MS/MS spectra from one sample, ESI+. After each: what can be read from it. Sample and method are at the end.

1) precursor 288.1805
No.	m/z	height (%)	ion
1	106.0863	100	C4H12NO2+
2	270.2789	87
3	88.0756	33	C4H10NO+
4	60.0444	31	C2H6NO+
5	113.0595	17	C6H9O2+
6	179.0270	17
7	123.0801	17	C8H11O+
8	269.2668	17
9	67.0460	16
Assignment: Best ion formula, uncertain: C14H26NO5+. The spectrum may be mixed. RT = 123 s CE 30.

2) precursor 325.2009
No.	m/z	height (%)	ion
1	150.0266	100
2	109.1011	59	C8H13+
3	95.0856	55	C7H11+
4	169.0858	55	C9H13O3+
5	121.1011	52	C9H13+
6	157.0849	47	C8H13O3+
7	127.1120	42	C8H15O+
8	149.0242	42
9	123.0811	40	C8H11O+
10	226.7771	38
Assignment: Best ion formula, uncertain: C18H29O5+. This scan alone may not settle the call. The spectrum may be mixed. RT = 121 s CE 30.
Chance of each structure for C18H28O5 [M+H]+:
  0.13 Hymeglusin, CC(=CC(=O)O)C=C(C)CC(C)CCCCC1OC(=O)C1CO
  0.87 other

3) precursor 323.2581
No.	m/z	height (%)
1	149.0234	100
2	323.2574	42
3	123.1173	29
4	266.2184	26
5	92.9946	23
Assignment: The ion is C20H35O3+. The spectrum may be mixed. RT = 123 s CE 30.

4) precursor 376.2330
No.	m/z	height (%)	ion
1	99.0435	100	C5H7O2+
2	279.0551	98
3	101.0597	69	C5H9O2+
4	97.0645	59	C6H9O+
5	177.0292	46
Assignment: Best ion formula, uncertain: C18H34NO7+. This scan alone may not settle the call. RT = 123 s CE 30.

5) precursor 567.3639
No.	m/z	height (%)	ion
1	567.3638	100	C30H51N2O8+ (precursor)
2	485.2870	54
3	202.1071	42	C9H16NO4+
4	123.1162	11	C9H15+
5	324.2165	6	C18H30NO4+
6	284.1862	6	C15H26NO4+
7	146.9820	6
8	391.1086	5
9	75.9659	5
10	217.8413	5
Assignment: Likely formula C30H50N2O8 ([M+H]+, ion C30H51N2O8+). RT = 123 s CE 30.

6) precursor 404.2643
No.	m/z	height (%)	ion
1	88.1119	100	C5H14N+
2	123.0805	86	C8H11O+
3	113.0597	73	C6H9O2+
4	97.0650	70	C6H9O+
Assignment: Best ion formula, uncertain: C20H38NO7+. RT = 121 s CE 30.

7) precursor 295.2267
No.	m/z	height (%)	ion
1	123.0803	100	C8H11O+
2	149.1317	92	C11H17+
3	109.1011	72	C8H13+
4	62.0601	66
5	205.8779	62
6	108.8650	62
7	170.1405	60
Assignment: Best ion formula, uncertain: C18H31O3+. The spectrum may be mixed. RT = 122 s CE 30.
Chance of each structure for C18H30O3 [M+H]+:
  0.10 1-adamantylmethoxymethyl 2,2-dimethylbutanoate, CCC(C)(C)C(=O)OCOCC12CC3CC(CC(C3)C1)C2
  0.90 other

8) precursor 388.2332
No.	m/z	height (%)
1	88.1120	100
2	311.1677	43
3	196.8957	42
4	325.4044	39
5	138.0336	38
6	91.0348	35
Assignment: Best ion formula, uncertain: C19H34NO7+. Another ion of the same compound would help confirm this. Much of the strong signal is not assigned to this ion. The spectrum may be mixed. RT = 122 s CE 30.

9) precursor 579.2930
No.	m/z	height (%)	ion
1	301.1408	100	C16H22NaO4+
2	301.1812	9
3	83.1037	6
4	399.6921	4
Assignment: Best ion formula, uncertain: C32H44NaO8+. RT = 122 s CE 30.

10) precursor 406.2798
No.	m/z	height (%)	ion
1	144.1015	100	C7H14NO2+
2	88.1123	97	C5H14N+
3	109.1016	79	C8H13+
4	60.0780	68
Assignment: Best ion formula, uncertain: C20H40NO7+. Another ion of the same compound would help confirm this. The spectrum may be mixed. RT = 120 s CE 30.

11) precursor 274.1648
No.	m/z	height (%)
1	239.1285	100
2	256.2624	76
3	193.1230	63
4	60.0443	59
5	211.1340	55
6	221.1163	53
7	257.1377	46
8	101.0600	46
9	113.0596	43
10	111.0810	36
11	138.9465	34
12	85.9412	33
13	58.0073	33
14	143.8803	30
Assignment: The ion is C13H24NO5+. The spectrum may be mixed. RT = 122 s CE 30.

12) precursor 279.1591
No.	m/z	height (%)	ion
1	149.0234	100	C8H5O3+
2	57.0698	3
Assignment: Tentatively Dibutyl phthalate, CCCCOC(=O)c1ccccc1C(=O)OCCCC or a related isomer (C16H22O4, [M+H]+). Likely class: Benzene and substituted derivatives. RT = 123 s CE 30.
Chance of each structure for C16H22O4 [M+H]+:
  0.55 Dibutyl phthalate, CCCCOC(=O)c1ccccc1C(=O)OCCCC
  0.11 Diisobutyl phthalate, CC(C)COC(=O)c1ccccc1C(=O)OCC(C)C
  0.34 other

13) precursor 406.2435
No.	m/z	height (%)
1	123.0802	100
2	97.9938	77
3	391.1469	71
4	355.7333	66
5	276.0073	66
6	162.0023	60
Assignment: Best ion formula, uncertain: C19H36NO8+. This scan alone may not settle the call. Much of the strong signal is not assigned to this ion. RT = 123 s CE 30.

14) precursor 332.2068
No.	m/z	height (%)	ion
1	169.0864	100	C9H13O3+
2	111.0445	50	C6H7O2+
3	177.8727	48
4	154.0708	43	C4H12NO5+
Assignment: Best ion formula, uncertain: C16H30NO6+. The spectrum may be mixed. RT = 123 s CE 30.
Chance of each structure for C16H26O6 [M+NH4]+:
  0.08 C=C(C)C(=O)OC1COC2C(OCOCC(C)(C)C)COC12
  0.04 C=C(C)C(=O)OC1COC2C(OCOCCC(C)C)COC12
  0.88 other

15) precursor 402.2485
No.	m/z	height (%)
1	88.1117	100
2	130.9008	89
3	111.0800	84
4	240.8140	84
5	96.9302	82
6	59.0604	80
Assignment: Best ion formula, uncertain: C20H36NO7+. Another ion of the same compound would help confirm this. Much of the strong signal is not assigned to this ion. The spectrum may be mixed. RT = 122 s CE 30.

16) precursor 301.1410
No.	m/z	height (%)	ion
1	301.1410	100	C16H22NaO4+ (precursor)
2	97.0644	1	C6H9O+
3	99.0438	1	C5H7O2+
4	226.8352	1
5	245.0778	1	C12H14NaO4+ (C4H8 lost)
Assignment: Best ion formula, uncertain: C16H22NaO4+. RT = 121 s CE 30.
Chance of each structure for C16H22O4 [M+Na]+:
  0.26 Dibutyl phthalate, CCCCOC(=O)c1ccccc1C(=O)OCCCC
  0.74 other

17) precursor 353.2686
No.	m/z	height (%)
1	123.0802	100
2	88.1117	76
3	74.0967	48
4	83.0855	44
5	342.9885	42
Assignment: Best ion formula, uncertain: C21H37O4+. This scan alone may not settle the call. The spectrum may be mixed. RT = 121 s CE 30.

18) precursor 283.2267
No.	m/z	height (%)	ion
1	137.1326	100	C10H17+
2	95.0859	87	C7H11+
3	86.8667	85
4	200.2191	80
5	83.0858	78	C6H11+
6	135.1158	76	C10H15+
7	69.0699	72	C5H9+
Assignment: Best ion formula, uncertain: C17H31O3+. The spectrum may be mixed. RT = 122 s CE 30.

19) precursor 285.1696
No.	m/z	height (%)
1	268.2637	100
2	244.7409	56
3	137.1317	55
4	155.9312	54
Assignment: The ion is C15H25O5+. This scan alone may not settle the call. Much of the strong signal is not assigned to this ion. The spectrum may be mixed. RT = 122 s CE 30.

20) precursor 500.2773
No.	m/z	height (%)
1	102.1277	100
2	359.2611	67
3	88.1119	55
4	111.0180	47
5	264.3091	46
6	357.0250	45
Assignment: The ion is C25H43NO7P+. This scan alone may not settle the call. RT = 123 s CE 30.

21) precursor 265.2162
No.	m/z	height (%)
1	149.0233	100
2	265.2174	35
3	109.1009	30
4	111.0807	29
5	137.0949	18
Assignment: The ion is C17H29O2+. This scan alone may not settle the call. RT = 123 s CE 30.

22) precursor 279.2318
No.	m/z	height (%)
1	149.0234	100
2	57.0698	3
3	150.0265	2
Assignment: Best ion formula, uncertain: C18H31O2+. Another ion of the same compound would help confirm this. Much of the strong signal is not assigned to this ion. The spectrum may be mixed. RT = 121 s CE 30.

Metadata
Species: Caenorhabditis elegans
Acquired on: Thermo Orbitrap ID-X Tribrid
Method: positive mode lipidomics, C18
Genotype: wild type
Medium: NGM plates with OP50, 51 mM NaCl
Time: day 1 adult
Material: whole worms (day 1 adults)
Sample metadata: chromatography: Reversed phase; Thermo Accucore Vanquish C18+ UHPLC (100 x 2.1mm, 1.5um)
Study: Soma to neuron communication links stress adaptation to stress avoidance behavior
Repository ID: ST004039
